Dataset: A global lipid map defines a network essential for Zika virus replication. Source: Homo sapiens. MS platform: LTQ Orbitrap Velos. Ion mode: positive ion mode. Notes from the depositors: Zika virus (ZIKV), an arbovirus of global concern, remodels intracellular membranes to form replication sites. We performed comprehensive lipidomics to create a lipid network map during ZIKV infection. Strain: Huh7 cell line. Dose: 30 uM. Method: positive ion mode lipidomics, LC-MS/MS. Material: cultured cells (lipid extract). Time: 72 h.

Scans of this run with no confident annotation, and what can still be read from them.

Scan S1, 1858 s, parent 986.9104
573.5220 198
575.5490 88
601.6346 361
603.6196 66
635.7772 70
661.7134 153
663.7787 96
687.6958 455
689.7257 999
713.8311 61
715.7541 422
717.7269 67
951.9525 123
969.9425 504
Tentative composition C63H120NO6+.

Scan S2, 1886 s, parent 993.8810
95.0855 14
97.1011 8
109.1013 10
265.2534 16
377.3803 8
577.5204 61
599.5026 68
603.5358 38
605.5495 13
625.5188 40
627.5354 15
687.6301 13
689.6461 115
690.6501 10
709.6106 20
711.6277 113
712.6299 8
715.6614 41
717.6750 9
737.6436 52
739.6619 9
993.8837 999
Likely formula C63H118O6 ([M+Na]+, ion C63H118NaO6+). Class: Glycerolipids.
Assigned peaks: 95.0855: C7H11+ | 97.1011: C7H13+ | 109.1013: C8H13+ | 265.2534: C18H33O+ | 377.3803: C26H49O+ | 625.5188: C39H70NaO4+ | 709.6106: C45H82NaO4+ | 737.6436: C47H86NaO4+ | 993.8837: C63H118NaO6+ precursor

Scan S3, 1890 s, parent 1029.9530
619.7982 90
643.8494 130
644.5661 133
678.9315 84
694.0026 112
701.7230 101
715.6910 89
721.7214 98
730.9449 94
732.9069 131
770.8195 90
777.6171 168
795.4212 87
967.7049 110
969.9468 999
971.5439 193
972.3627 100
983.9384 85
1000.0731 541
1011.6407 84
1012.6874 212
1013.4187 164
Tentative composition C65H125N2O6+. This ion alone may not settle the call.

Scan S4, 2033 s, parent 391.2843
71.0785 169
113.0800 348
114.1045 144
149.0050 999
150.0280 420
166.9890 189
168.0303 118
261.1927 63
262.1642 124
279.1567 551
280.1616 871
Tentative composition C24H39O4+. Much of the strong signal is not assigned to this ion.
